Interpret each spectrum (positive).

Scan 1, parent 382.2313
103.8512 (I=43) 281.1835 (I=235)[C13H26N2NaO3+]
338.2047 (I=295)[C15H29N3NaO4+ loss of C2H4O] 382.2306 (I=999)[C17H33N3NaO5+ (precursor)]
Assignment: C17H33N3NaO5+; most likely C17H33N3O5 as [M+Na]+. No structure assigned. Likely class: Polypeptides. Elutes at 3.3 min.

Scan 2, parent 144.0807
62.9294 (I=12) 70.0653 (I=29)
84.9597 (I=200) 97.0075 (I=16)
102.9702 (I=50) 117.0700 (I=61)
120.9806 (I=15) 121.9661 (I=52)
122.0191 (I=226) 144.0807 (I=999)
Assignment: Composition C10H10N+; not identified further. Another ion of the same compound would help confirm this. Elutes at 3.3 min.

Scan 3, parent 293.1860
72.0810 (I=382)[C4H10N+] 120.0807 (I=999)[C8H10N+]
146.1175 (I=361)[C7H16NO2+] 194.1173 (I=220)[C11H16NO2+ loss of C5H9NO]
219.1501 (I=91)
Assignment: Likely CCOC(=O)C(Cc1ccccc1)NC(=O)C(N)C(C)C or a close isomer (C16H24N2O3, [M+H]+). Likely class: Carboxylic acids and derivatives. Elutes at 3.4 min.
Possible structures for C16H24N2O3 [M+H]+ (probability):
CCOC(=O)C(Cc1ccccc1)NC(=O)C(N)C(C)C, p=0.73
other, p=0.27

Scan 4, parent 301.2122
81.0448 (I=40)[C4H5N2+] 175.1122 (I=50)[C12H15O+]
182.1537 (I=47)[C11H20NO+] 193.1218 (I=191)[C12H17O2+]
210.1487 (I=65)[C12H20NO2+ loss of C3H9NO2] 219.1489 (I=174)[C13H19N2O+ loss of C2H10O3]
239.1655 (I=46) 265.1905 (I=120)[C15H25N2O2+ loss of 2 H2O]
283.2014 (I=463)[C15H27N2O3+ loss of H2O] 301.2120 (I=999)[C15H29N2O4+ (precursor)]
Assignment: Composition C15H29N2O4+; not identified further. Likely class: Carboxylic acids and derivatives. This scan alone may not settle the call. Elutes at 3.4 min.
Possible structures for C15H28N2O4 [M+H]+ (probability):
6-amino-2-(9-oxononanoylamino)hexanoic acid, NCCCCC(NC(=O)CCCCCCCC=O)C(=O)O, p=0.12
6-amino-2-(8-oxononanoylamino)hexanoic acid, CC(=O)CCCCCCC(=O)NC(CCCCN)C(=O)O, p=0.07
other, p=0.81

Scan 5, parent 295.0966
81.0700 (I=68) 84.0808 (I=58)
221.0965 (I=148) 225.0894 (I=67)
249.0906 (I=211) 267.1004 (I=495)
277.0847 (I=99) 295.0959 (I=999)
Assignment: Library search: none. No confident formula. Losses from the precursor: CH2O2 to 249.0906, C2H2O3 to 221.0965. Fragments with one fitting formula: 84.0808 C5H10N+, 81.0700 C6H9+. Elutes at 3.5 min.

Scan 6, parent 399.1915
107.0493 (I=49)[C7H7O+] 121.0646 (I=92)[C8H9O+]
136.0756 (I=101)[C8H10NO+] 145.0652 (I=59)[C10H9O+]
147.0437 (I=44)[C9H7O2+] 162.0912 (I=999)[C10H12NO+]
193.0853 (I=64)[C11H13O3+] 236.1282 (I=265)[C13H18NO3+]
325.1556 (I=113) 399.1910 (I=118)[C22H27N2O5+ (precursor)]
Assignment: C22H27N2O5+; most likely C22H26N2O5 as [M+H]+. No structure assigned. Elutes at 3.5 min.

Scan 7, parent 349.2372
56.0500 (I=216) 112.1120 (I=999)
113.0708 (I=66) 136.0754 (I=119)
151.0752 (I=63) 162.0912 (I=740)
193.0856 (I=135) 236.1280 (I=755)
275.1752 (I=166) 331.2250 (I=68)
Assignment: Composition C21H33O4+; not identified further. This scan alone may not settle the call. Some main peaks are unassigned, so the spectrum may be mixed. Elutes at 3.5 min.

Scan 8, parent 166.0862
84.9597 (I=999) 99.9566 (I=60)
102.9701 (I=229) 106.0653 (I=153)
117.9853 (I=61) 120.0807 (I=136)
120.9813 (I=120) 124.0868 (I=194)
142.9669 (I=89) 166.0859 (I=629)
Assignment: Composition C9H12NO2+; not identified further. This scan alone may not settle the call. Some main peaks are unassigned, so the spectrum may be mixed. Elutes at 3.5 min.

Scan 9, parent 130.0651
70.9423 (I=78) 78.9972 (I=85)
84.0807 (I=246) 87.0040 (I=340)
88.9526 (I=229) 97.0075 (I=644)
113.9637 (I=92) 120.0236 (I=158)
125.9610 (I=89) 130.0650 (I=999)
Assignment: Ion formula probably C9H8N+. Some main peaks are unassigned, so the spectrum may be mixed. Elutes at 3.5 min.

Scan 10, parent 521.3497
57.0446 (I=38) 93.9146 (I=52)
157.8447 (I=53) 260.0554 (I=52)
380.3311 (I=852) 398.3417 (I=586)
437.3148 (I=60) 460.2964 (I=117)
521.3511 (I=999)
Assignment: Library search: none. Tentative formulas, best first: C29H50N2O4P+ (78% of fragment height). Losses from the precursor: C2H8NO4P to 380.3311. Elutes at 3.6 min.

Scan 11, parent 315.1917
85.0397 (I=277)[C3H5N2O+] 107.0491 (I=618)[C7H7O+]
123.0440 (I=274)[C7H7O2+] 133.0647 (I=975)[C9H9O+]
145.0648 (I=87)[C10H9O+] 149.0597 (I=999)[C9H9O2+]
165.0546 (I=97)[C9H9O3+] 279.1014 (I=262)
297.1121 (I=245) 315.1877 (I=160)[C15H27N2O5+ (precursor)]
Assignment: Ion formula probably C15H27N2O5+. This spectrum alone may not be enough to confirm it. Elutes at 3.6 min.

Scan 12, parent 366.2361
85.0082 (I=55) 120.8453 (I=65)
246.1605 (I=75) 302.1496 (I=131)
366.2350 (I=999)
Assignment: Composition C17H33N3NaO4+; not identified further. Another ion of the same compound would help confirm this. Elutes at 3.6 min.

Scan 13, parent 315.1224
105.0699 (I=46)[C8H9+] 107.0491 (I=123)[C7H7O+]
123.0439 (I=127)[C7H7O2+] 133.0647 (I=999)[C9H9O+]
145.0643 (I=48)[C10H9O+] 149.0596 (I=65)[C9H9O2+]
165.0546 (I=83)[C9H9O3+] 279.1012 (I=129)[C18H15O3+ loss of 2 H2O]
287.2006 (I=52) 297.1118 (I=190)[C18H17O4+ loss of H2O]
Assignment: [M+H]+ of C18H18O5; a weak lead is 6-Hydroxyenterolactone, O=C1OCC(Cc2cccc(O)c2)C1Cc1cc(O)ccc1O or something close to it. Likely class: Furanoid lignans. Elutes at 3.6 min.
Possible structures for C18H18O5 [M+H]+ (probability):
5-Hydroxyenterolactone, O=C1OCC(Cc2cccc(O)c2)C1Cc1cc(O)cc(O)c1, p=0.26
4'-Hydroxyenterolactone, O=C1OCC(Cc2ccc(O)c(O)c2)C1Cc1cccc(O)c1, p=0.10
4-Hydroxyenterolactone, O=C1OCC(Cc2cccc(O)c2)C1Cc1ccc(O)c(O)c1, p=0.08
6'-Hydroxyenterolactone, O=C1OCC(Cc2cc(O)ccc2O)C1Cc1cccc(O)c1, p=0.04
6-Hydroxyenterolactone, O=C1OCC(Cc2cccc(O)c2)C1Cc1cc(O)ccc1O, p=0.04
other, p=0.48

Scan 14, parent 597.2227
121.0647 (I=292)[C8H9O+] 123.0438 (I=476)[C7H7O2+]
136.0757 (I=845)[C8H10NO+] 148.1121 (I=297)[C10H14N+]
193.0495 (I=145)[C10H9O4+] 203.0337 (I=999)[C11H7O4+]
251.0701 (I=182)[C16H11O3+] 279.0646 (I=330)[C17H11O4+]
297.0756 (I=416)[C17H13O5+] 325.0703 (I=982)[C18H13O6+]
Assignment: C34H33N2O8+; most likely C34H32N2O8 as [M+H]+. No structure assigned. Elutes at 3.7 min.
Possible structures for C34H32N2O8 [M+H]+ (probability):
O=C(C=Cc1cc(O)c2c(c1)C(C(=O)NCCc1ccc(O)cc1)C(c1ccc(O)c(O)c1)O2)NCCc1ccc(O)cc1, p=0.06
Cannabisin B, O=C(NCCc1ccc(O)cc1)C1=Cc2cc(O)c(O)cc2C(c2ccc(O)c(O)c2)C1C(=O)NCCc1ccc(O)cc1, p=0.06
O=C(C=C1c2cc(O)c(O)cc2C(c2ccc(O)c(O)c2)C1C(=O)NCCc1ccc(O)cc1)NCCc1ccc(O)cc1, p=0.04
other, p=0.84

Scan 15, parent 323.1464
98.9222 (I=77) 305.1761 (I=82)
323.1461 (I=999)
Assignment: Ion formula probably C15H24NaO6+. Another ion of the same compound would help confirm this. Elutes at 3.7 min.

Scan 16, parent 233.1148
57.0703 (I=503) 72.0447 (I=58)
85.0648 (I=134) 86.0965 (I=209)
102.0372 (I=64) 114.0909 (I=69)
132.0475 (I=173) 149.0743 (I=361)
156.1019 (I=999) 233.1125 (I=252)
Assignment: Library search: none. No confident formula. Fragments with one fitting formula: 156.1019 C8H14NO2+, 114.0909 C6H12NO+, 86.0965 C5H12N+, 85.0648 C5H9O+, 72.0447 C3H6NO+, 57.0703 C4H9+. Possible markers: 86.0965 (leucine or isoleucine immonium). Elutes at 3.8 min.

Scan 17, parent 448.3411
70.0655 (I=44)[C4H8N+] 145.1013 (I=24)[C11H13+]
159.1166 (I=19)[C12H15+] 253.1946 (I=156)
271.2056 (I=296)[C19H27O+] 289.2156 (I=59)[C19H29O2+]
373.2730 (I=139)[C24H37O3+ loss of C3H9NO] 401.3042 (I=27)[C26H41O3+ loss of CH5NO]
430.3315 (I=41)[C27H44NO3+ loss of H2O] 448.3423 (I=999)[C27H46NO4+ (precursor)]
Assignment: Ion formula probably C27H46NO4+. Elutes at 3.8 min.

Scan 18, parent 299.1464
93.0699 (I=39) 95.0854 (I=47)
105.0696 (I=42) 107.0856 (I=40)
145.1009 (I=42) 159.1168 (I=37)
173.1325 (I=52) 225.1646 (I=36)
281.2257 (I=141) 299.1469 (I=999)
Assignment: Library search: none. No confident formula. Fragments with one fitting formula: 173.1325 C13H17+, 159.1168 C12H15+, 145.1009 C11H13+, 107.0856 C8H11+, 105.0696 C8H9+, 95.0854 C7H11+, 93.0699 C7H9+. Elutes at 3.8 min.

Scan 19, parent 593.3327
285.1601 (I=69)[C17H21N2O2+] 343.1649 (I=401)[C19H23N2O4+]
344.1728 (I=999)[C19H24N2O4+•] 468.2491 (I=97)[C26H34N3O5+]
469.2560 (I=59) 593.3322 (I=163)[C33H45N4O6+ (precursor)]
Assignment: C33H45N4O6+; most likely C33H44N4O6 as [M+H]+. No structure assigned. Likely class: Tetrapyrroles and derivatives. Elutes at 3.9 min.
Possible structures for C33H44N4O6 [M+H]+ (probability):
CCC1=C(C)C(Cc2[nH]c(C=C3N=C(CC4NC(=O)C(C)C4CC)C(C)=C3CCC(=O)O)c(CCC(=O)O)c2C)NC1=O (in silico), p=0.16
other, p=0.84

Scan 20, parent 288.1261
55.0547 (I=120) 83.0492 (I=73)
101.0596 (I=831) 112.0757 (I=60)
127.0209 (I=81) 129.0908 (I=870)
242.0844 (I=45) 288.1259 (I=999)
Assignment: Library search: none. Tentative formulas, best first: C13H22NO4S+ (97% of fragment height). If right, neutral C13H21NO4S, [M+H]+. If C13H22NO4S+: peaks explained: 242.0844 C11H16NO3S+, 129.0908 C7H13O2+, 127.0209 C6H7OS+, 112.0757 C6H10NO+, 101.0596 C5H9O2+, 83.0492 C5H7O+, 55.0547 C4H7+. Elutes at 3.9 min.

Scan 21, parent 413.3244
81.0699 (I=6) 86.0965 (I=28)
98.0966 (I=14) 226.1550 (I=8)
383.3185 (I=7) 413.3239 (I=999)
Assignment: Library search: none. No confident formula. Fragments with one fitting formula: 98.0966 C6H12N+, 86.0965 C5H12N+, 81.0699 C6H9+. Possible markers: 86.0965 (leucine or isoleucine immonium). Elutes at 4.0 min.

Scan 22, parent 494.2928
396.3257 (I=285)[C27H42NO+ loss of H2O4S] 412.3209 (I=176)[C27H42NO2+ loss of H2O3S]
414.3352 (I=999)[C27H44NO2+ loss of SO3] 494.2924 (I=141)[C27H44NO5S+ (precursor)]
Assignment: Ion formula probably C27H44NO5S+. Elutes at 4.0 min.

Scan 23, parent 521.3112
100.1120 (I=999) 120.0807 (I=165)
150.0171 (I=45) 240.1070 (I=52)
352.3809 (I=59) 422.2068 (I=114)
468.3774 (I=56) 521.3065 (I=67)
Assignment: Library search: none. No confident formula. Fragments with one fitting formula: 120.0807 C8H10N+, 100.1120 C6H14N+. Possible markers: 120.0807 (phenylalanine immonium). Elutes at 4.0 min.

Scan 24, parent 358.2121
81.0699 (I=129)[C6H9+] 98.0964 (I=999)[C6H12N+]
158.0963 (I=618)[C11H12N+] 185.1070 (I=406)[C12H13N2+]
216.1021 (I=283)[C13H14NO2+] 259.1436 (I=400)[C15H19N2O2+ loss of C5H9NO]
284.1756 (I=164)[C17H22N3O+ loss of C3H6O2] 322.2736 (I=378)
340.2836 (I=348) 358.2136 (I=241)[C20H28N3O3+ (precursor)]
Assignment: Ion formula probably C20H28N3O3+. Elutes at 4.0 min.

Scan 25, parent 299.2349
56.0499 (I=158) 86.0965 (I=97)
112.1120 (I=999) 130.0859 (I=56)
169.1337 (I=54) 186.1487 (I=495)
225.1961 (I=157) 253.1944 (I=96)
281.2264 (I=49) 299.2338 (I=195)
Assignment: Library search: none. No confident formula. Fragments with one fitting formula: 169.1337 C9H17N2O+, 86.0965 C5H12N+, 56.0499 C3H6N+. Elutes at 4.0 min.

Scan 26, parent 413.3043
107.0854 (I=426)[C8H11+] 125.0960 (I=344)[C8H13O+]
145.1008 (I=466)[C11H13+] 159.1166 (I=627)[C12H15+]
211.1482 (I=336)[C16H19+] 253.1953 (I=797)[C19H25+]
271.2056 (I=632)[C19H27O+] 377.2821 (I=370)
395.2932 (I=886)[C27H39O2+ loss of H2O] 396.3276 (I=999)
Assignment: C27H41O3+; most likely C27H44O5 as [M+H-2H2O]+. No structure assigned. Likely class: Steroids and steroid derivatives. Elutes at 4.1 min.

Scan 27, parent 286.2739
57.0703 (I=407)[C4H9+] 60.0812 (I=106)[C3H10N+]
85.0649 (I=126)[C5H9O+] 97.0648 (I=154)[C6H9O+]
109.1010 (I=138)[C8H13+] 127.1116 (I=556)[C8H15O+]
209.1897 (I=316)[C14H25O+ loss of C3H11NO] 223.1440 (I=154)
227.2005 (I=442)[C14H27O2+ loss of C3H9N] 286.2738 (I=999)[C17H36NO2+ (precursor)]
Assignment: C17H36NO2+; most likely C17H36NO2 as [M]+. No structure assigned. Elutes at 4.1 min.

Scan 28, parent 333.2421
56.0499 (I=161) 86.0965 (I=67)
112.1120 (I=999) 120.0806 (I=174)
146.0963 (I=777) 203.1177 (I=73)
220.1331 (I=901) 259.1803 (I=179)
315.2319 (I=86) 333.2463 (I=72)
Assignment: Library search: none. No confident formula. Fragments with one fitting formula: 120.0806 C8H10N+, 112.1120 C7H14N+, 86.0965 C5H12N+, 56.0499 C3H6N+. Possible markers: 120.0806 (phenylalanine immonium). Elutes at 4.2 min.

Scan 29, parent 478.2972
103.8945 (I=46) 180.0279 (I=43)
183.7797 (I=44) 347.7178 (I=43)
380.3312 (I=999)[C27H42N+ loss of H2O4S] 398.3425 (I=330)[C27H44NO+ loss of SO3]
478.2976 (I=569)[C27H44NO4S+ (precursor)]
Assignment: Composition C27H44NO4S+; not identified further. This scan alone may not settle the call. Elutes at 4.2 min.

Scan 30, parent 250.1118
67.0545 (I=49)[C5H7+] 69.0701 (I=150)[C5H9+]
95.0854 (I=53)[C7H11+] 121.1011 (I=44)
134.0459 (I=42)[C5H4N5+] 135.1166 (I=54)
136.1200 (I=72) 182.0493 (I=999)[C6H8N5S+ loss of C5H8]
194.0493 (I=140)[C7H8N5S+ loss of C4H8] 250.1119 (I=470)[C11H16N5S+ (precursor)]
Assignment: Tentatively N-(3-methylbut-2-enyl)-2-methylsulfanyl-7H-purin-6-amine, CSc1nc(NCC=C(C)C)c2[nH]cnc2n1 (C11H15N5S, [M+H]+). Elutes at 4.2 min.
Possible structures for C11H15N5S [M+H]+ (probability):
N-(3-methylbut-2-enyl)-2-methylsulfanyl-7H-purin-6-amine, CSc1nc(NCC=C(C)C)c2[nH]cnc2n1, p=0.58
other, p=0.42

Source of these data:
Source given for the study: environmental samples
Instrument: Q Exactive
Study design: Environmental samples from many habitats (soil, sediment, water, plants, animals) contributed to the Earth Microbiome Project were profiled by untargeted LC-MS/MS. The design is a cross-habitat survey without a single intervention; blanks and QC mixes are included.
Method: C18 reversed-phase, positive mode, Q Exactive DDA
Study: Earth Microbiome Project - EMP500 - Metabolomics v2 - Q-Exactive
